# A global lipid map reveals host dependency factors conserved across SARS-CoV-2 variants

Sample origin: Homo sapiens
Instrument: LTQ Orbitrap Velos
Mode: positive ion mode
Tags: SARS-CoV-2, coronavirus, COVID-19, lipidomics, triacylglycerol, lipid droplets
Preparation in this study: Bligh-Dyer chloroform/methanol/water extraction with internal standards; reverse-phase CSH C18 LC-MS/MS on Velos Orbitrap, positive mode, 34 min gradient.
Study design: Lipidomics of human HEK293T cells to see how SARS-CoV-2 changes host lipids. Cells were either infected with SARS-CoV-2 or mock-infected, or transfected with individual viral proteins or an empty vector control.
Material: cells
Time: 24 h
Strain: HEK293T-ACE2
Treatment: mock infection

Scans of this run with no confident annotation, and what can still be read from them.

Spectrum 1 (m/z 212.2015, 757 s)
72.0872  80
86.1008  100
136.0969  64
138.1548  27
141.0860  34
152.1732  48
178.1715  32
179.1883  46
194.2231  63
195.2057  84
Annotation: Tentative composition C13H26NO+. Some main peaks are unassigned, so the spectrum may be mixed.

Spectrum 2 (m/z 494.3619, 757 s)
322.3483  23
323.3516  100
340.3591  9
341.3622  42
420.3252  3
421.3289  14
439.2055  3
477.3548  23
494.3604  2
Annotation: Composition C25H53NO6P+; not identified further. This scan alone may not settle the call.

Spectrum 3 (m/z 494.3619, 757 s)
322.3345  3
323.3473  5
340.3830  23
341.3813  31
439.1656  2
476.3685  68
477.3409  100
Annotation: Composition C25H53NO6P+; not identified further. This scan alone may not settle the call.

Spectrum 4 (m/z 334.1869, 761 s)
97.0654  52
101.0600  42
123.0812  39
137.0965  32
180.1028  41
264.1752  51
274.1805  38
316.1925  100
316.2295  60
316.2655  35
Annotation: By mass alone: 137.0965 C9H13O+, 123.0812 C8H11O+, 101.0600 C5H9O2+, 97.0654 C6H9O+. No confident formula. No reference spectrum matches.

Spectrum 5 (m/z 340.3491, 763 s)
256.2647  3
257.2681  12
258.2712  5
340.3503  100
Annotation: Tentative composition C22H44NO+. The selected precursor is its M+2 isotope peak.

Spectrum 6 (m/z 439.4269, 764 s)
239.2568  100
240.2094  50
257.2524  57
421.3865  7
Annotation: Composition C27H55N2O2+; not identified further. This scan alone may not settle the call. Some main peaks are unassigned, so the spectrum may be mixed.

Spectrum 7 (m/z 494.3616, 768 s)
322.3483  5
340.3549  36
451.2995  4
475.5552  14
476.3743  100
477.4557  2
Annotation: Composition C25H53NO6P+; not identified further. This scan alone may not settle the call. Some main peaks are unassigned, so the spectrum may be mixed.

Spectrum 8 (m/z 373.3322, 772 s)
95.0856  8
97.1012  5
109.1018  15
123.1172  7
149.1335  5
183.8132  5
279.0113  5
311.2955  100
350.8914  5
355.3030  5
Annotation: [M+H]+ of C22H44O4; a weak lead is 2-(2-hydroxyethoxy)ethyl octadecanoate, CCCCCCCCCCCCCCCCCC(=O)OCCOCCO or something close to it. Class: Fatty Acyls.
Structure candidates for C22H44O4 [M+H]+, most likely first: 0.59 2-(2-hydroxyethoxy)ethyl octadecanoate, CCCCCCCCCCCCCCCCCC(=O)OCCOCCO; 0.04 2-(2-hydroxyethoxy)ethyl 16-methylheptadecanoate, CC(C)CCCCCCCCCCCCCCC(=O)OCCOCCO; 0.37 something else
Peaks: 311.2955 = C20H39O2+ (C2H6O2 lost); 149.1335 = C11H17+; 123.1172 = C9H15+; 109.1018 = C8H13+; 97.1012 = C7H13+; 95.0856 = C7H11+

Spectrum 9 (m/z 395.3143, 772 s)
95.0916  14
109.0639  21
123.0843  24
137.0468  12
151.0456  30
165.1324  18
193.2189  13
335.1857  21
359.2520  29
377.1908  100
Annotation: Composition C22H44NaO4+; not identified further. This ion alone may not settle the call. Some main peaks are unassigned, so the spectrum may be mixed.

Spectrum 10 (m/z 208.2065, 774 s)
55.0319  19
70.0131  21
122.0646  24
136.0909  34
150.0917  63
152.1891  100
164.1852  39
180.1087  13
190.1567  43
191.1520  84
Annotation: Tentative composition C14H26N+. Some main peaks are unassigned, so the spectrum may be mixed.

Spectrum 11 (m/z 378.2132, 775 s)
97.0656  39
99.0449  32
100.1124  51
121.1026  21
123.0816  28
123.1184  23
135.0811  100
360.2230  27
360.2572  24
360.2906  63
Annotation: By mass alone: 135.0811 C9H11O+, 123.0816 C8H11O+, 100.1124 C6H14N+, 99.0449 C5H7O2+, 97.0656 C6H9O+. No confident formula. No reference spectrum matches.

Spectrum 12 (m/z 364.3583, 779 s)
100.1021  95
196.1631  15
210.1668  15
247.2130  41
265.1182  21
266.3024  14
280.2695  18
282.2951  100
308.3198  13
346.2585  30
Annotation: Tentative composition C24H46NO+. This scan alone may not settle the call. Some main peaks are unassigned, so the spectrum may be mixed.

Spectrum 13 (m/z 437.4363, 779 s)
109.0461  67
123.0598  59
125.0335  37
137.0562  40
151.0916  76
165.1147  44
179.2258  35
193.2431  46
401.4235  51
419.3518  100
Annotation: Composition C29H57O2+; not identified further. This scan alone may not settle the call. Some main peaks are unassigned, so the spectrum may be mixed.

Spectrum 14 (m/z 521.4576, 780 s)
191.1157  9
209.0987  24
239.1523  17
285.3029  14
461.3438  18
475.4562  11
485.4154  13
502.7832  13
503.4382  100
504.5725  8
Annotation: Composition C33H61O4+; not identified further. This scan alone may not settle the call. Some main peaks are unassigned, so the spectrum may be mixed.

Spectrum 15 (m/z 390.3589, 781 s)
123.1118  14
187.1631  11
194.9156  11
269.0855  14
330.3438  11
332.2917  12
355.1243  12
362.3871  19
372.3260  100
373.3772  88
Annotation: Tentative composition C22H48NO4+. This ion alone may not settle the call. Some main peaks are unassigned, so the spectrum may be mixed.
